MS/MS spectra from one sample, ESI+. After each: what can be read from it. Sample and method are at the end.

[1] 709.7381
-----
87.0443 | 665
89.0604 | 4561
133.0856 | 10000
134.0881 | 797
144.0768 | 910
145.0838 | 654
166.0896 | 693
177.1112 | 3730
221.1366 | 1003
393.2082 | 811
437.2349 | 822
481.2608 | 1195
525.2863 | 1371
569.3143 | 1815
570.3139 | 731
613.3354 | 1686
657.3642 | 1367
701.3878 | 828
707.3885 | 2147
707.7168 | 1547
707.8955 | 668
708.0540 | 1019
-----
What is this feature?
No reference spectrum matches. No confident formula. Small ions: 144.0768 C5H10N3O2+, 89.0604 C4H9O2+, 87.0443 C4H7O2+. Observed at 5.6 min.

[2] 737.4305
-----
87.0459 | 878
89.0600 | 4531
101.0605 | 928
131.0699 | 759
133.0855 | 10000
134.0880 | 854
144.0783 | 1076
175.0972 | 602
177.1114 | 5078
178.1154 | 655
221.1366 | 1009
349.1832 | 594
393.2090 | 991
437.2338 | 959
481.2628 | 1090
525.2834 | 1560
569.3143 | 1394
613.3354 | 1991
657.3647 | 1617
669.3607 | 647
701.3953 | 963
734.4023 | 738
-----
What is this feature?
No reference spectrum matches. No confident formula. Small ions: 101.0605 C5H9O2+, 89.0600 C4H9O2+. Observed at 5.6 min.

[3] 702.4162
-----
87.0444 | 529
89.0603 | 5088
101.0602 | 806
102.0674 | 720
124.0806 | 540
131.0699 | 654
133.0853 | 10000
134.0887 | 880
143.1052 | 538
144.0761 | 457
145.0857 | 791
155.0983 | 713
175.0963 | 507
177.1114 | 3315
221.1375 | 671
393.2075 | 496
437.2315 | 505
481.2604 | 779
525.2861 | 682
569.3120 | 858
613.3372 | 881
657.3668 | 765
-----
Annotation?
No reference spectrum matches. No confident formula. Small ions: 89.0603 C4H9O2+, 87.0444 C4H7O2+. Observed at 5.6 min.

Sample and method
Source given for the study: food metagenome
MS platform: maXis
Method: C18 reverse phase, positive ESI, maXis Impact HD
Extract: ethanol-water
Study: GFOP - Food - Plate1-26;28
